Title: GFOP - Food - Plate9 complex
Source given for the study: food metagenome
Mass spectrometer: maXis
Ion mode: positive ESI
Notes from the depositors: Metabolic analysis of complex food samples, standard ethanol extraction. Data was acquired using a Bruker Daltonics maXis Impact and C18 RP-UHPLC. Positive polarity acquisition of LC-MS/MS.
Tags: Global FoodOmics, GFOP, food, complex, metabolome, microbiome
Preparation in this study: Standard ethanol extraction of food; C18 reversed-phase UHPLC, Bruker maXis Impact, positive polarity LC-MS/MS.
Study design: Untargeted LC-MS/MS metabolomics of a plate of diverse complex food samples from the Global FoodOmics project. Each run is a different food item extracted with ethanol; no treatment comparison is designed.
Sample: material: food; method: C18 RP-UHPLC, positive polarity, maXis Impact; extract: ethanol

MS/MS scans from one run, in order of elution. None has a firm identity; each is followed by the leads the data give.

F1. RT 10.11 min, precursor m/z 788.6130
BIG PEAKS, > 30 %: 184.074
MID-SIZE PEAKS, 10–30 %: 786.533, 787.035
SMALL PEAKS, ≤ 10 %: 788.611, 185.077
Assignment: Best ion formula, uncertain: C44H85NO8P+. The selected precursor is its M+2 isotope peak.

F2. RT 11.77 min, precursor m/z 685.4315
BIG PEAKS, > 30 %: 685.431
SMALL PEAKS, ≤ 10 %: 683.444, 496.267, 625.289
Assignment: Best ion formula, uncertain: C42H63NaO4P+. Another ion of the same compound would help confirm this.

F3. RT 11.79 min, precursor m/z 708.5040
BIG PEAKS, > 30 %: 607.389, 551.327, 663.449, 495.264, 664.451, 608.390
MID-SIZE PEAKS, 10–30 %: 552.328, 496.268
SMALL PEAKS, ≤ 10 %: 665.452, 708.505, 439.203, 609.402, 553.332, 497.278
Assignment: Losses from the precursor: C2H7N to 663.449. Ranked ion formulas (unconfirmed): C40H70NO9+, score 0.14.

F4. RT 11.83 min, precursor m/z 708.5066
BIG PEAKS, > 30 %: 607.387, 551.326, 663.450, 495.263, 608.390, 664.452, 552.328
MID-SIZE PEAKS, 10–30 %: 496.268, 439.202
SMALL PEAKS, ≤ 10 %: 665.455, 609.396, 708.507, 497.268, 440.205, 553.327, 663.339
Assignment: Losses from the precursor: C2H7N to 663.450. Ranked ion formulas (unconfirmed): C40H70NO9+, score 0.16.

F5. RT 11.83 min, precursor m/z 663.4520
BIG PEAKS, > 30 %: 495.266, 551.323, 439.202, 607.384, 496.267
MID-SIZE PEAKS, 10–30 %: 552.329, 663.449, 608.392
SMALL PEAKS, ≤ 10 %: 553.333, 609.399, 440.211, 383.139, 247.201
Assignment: Best ion formula, uncertain: C42H64O4P+. Another ion of the same compound would help confirm this. Some main peaks are unassigned, so the spectrum may be mixed.

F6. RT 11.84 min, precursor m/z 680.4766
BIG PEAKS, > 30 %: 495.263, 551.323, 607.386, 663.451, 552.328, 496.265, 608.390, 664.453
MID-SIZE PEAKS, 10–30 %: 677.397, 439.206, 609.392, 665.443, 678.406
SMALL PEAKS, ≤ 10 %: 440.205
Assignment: Best ion formula, uncertain: C42H67NO4P+. Likely class: Organic phosphoric acids and derivatives.
Peak formulas, by exact mass: m/z 439.206 C26H32O4P+ | m/z 440.205 C25H31NO4P+ | m/z 495.263 C30H40O4P+ | m/z 552.328 C33H47NO4P+ | m/z 663.451 C42H64O4P+ (loss of NH3)

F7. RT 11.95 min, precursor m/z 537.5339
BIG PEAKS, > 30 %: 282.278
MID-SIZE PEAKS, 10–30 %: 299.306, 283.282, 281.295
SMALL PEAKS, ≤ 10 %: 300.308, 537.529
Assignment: Tentatively N-[2-(hexadecanoylamino)ethyl]hexadecanamide, CCCCCCCCCCCCCCCC(=O)NCCNC(=O)CCCCCCCCCCCCCCC or a related isomer (C34H68N2O2, [M+H]+). Likely class: Fatty Acyls.
Peak formulas, by exact mass: m/z 281.295 C18H37N2+ | m/z 282.278 C18H36NO+ | m/z 299.306 C18H39N2O+
Chance of each structure for C34H68N2O2 [M+H]+: N-[2-(hexadecanoylamino)ethyl]hexadecanamide, CCCCCCCCCCCCCCCC(=O)NCCNC(=O)CCCCCCCCCCCCCCC: 0.68 | not listed: 0.32

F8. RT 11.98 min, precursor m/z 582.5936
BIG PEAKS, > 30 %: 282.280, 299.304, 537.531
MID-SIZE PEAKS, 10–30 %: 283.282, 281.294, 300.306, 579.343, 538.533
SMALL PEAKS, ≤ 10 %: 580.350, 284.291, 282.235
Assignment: Likely N-[2-(hexadecanoylamino)ethyl]octadecanamide, CCCCCCCCCCCCCCCCCC(=O)NCCNC(=O)CCCCCCCCCCCCCCC or a close isomer (C36H72N2O2, [M+NH4]+).
Peak formulas, by exact mass: m/z 281.294 C18H37N2+ | m/z 282.280 C18H36NO+ | m/z 299.304 C18H39N2O+
Chance of each structure for C36H72N2O2 [M+NH4]+: N-[2-(hexadecanoylamino)ethyl]octadecanamide, CCCCCCCCCCCCCCCCCC(=O)NCCNC(=O)CCCCCCCCCCCCCCC: 0.74 | not listed: 0.26

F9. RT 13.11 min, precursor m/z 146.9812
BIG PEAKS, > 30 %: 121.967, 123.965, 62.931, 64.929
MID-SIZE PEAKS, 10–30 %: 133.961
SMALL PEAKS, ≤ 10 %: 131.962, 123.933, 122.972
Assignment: Likely inorganic or metal-containing ion.

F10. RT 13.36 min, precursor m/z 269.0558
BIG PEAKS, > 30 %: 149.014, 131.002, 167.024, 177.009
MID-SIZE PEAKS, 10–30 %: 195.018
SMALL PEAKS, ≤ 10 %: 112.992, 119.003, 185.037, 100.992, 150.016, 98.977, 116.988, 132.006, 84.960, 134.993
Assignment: Likely metal adduct ion.

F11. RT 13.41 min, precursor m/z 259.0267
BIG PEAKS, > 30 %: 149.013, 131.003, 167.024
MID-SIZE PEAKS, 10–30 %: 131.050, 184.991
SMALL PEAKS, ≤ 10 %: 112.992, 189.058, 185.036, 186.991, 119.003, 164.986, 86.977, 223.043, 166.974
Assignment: Likely metal adduct ion.
